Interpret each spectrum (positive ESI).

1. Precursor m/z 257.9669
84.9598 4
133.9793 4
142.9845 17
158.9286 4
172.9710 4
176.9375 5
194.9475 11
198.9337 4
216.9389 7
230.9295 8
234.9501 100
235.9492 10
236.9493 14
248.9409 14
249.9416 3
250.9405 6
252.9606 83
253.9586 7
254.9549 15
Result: Reads as inorganic or metal-containing ion. (p = 0.80). It comes off at 72 s.

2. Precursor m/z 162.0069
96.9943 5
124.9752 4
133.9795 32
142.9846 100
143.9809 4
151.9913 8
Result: Reads as inorganic or metal-containing ion. (p = 0.80). It comes off at 67 s.

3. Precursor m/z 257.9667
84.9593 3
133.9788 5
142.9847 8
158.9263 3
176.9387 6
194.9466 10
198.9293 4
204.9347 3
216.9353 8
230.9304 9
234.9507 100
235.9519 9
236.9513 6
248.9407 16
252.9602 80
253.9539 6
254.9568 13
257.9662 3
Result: Reads as inorganic or metal-containing ion. (p = 0.80). It comes off at 40 s.

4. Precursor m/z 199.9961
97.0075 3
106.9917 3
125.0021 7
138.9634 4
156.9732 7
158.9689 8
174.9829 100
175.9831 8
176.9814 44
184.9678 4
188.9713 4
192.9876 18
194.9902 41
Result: Reads as inorganic or metal-containing ion. (p = 0.80). It comes off at 61 s.

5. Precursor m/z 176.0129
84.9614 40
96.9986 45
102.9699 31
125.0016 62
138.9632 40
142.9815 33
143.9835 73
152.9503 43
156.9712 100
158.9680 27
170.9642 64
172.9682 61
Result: Reads as inorganic or metal-containing ion. (p = 0.80). It comes off at 71 s.

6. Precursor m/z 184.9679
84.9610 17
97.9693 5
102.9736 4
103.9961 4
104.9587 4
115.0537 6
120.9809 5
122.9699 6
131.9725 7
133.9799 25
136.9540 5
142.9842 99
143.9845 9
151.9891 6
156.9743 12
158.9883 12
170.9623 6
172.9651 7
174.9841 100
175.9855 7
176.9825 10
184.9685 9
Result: Reads as inorganic or metal-containing ion. (p = 0.80). It comes off at 45 s.

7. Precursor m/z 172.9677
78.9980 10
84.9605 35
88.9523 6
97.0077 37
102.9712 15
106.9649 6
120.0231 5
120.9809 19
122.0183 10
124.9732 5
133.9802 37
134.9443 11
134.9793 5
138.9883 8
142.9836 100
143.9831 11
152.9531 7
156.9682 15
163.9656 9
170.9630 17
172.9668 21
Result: Reads as inorganic or metal-containing ion. (p = 0.80). It comes off at 73 s.

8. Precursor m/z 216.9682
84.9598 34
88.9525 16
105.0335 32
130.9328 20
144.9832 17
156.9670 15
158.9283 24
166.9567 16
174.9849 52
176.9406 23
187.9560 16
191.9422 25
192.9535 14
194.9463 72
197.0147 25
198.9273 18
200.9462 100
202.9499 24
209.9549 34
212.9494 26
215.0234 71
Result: Reads as inorganic or metal-containing ion. (p = 0.80). It comes off at 52 s.

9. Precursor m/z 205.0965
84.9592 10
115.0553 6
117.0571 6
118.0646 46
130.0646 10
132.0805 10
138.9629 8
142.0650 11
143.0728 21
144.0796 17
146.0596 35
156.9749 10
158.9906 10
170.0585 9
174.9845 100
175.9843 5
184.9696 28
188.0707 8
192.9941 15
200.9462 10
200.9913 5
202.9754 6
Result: Composition C11H13N2O2+; not identified further. Some main peaks are unassigned, so the spectrum may be mixed. It comes off at 53 s.

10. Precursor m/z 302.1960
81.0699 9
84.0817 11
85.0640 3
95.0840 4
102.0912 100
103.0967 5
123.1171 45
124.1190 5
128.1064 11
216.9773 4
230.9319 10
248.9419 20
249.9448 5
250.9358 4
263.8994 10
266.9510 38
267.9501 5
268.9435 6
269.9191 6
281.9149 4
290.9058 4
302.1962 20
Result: Tentatively CC1(C)CC(OC(=O)CCC(=O)O)CC(C)(C)N1CCO (C15H27NO5, [M+H]+). (p = 0.62). It comes off at 48 s.
Fragment ions: 81.0699 = C6H9+ | 84.0817 = C5H10N+ | 102.0912 = C5H12NO+ | 123.1171 = C9H15+ | 128.1064 = C7H14NO+ | 302.1962 = C15H28NO5+ (precursor)
Possible structures for C15H27NO5 [M+H]+ (probability): 62% CC1(C)CC(OC(=O)CCC(=O)O)CC(C)(C)N1CCO | 5% CCON1C(C)(C)CC(OC(=O)CCC(=O)O)CC1(C)C | 33% not listed

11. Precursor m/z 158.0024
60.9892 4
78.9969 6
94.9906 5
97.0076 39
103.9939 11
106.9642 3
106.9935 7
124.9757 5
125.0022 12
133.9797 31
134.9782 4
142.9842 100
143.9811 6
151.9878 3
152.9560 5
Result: Reads as inorganic or metal-containing ion. (p = 0.80). It comes off at 59 s.

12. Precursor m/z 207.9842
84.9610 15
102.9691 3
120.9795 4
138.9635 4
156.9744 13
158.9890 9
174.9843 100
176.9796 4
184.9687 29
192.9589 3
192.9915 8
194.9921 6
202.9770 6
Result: Reads as inorganic or metal-containing ion. (p = 0.80). It comes off at 58 s.

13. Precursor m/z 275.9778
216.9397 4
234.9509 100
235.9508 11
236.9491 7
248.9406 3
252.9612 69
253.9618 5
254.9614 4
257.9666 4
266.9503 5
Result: Reads as inorganic or metal-containing ion. (p = 0.80). It comes off at 43 s.

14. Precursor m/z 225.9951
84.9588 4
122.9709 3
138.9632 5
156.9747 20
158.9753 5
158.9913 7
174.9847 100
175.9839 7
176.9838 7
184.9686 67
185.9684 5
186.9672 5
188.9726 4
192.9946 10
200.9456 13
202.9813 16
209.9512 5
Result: Reads as inorganic or metal-containing ion. (p = 0.80). It comes off at 42 s.

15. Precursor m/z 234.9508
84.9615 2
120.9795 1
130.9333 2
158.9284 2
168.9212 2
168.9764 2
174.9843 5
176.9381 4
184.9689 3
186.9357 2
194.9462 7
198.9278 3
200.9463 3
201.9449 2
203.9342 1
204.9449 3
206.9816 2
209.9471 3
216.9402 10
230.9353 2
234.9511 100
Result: Reads as inorganic or metal-containing ion. A better scan would help confirm this. (p = 0.76). It comes off at 70 s.

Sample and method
Sample origin: Mus musculus
MS platform: impact
Study design: Untargeted metabolomics of mouse reproductive tract tissue after vaginal colonization with GBS, Candida or Trichomonas. Tissues sampled are vagina, cervix and uterus at different days post colonization.
Preparation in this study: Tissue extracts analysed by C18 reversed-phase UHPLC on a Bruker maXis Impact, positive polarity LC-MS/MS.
Treatment: GBS colonization
Material: vagina
Method: C18 RP-UHPLC positive maXis Impact
Tags: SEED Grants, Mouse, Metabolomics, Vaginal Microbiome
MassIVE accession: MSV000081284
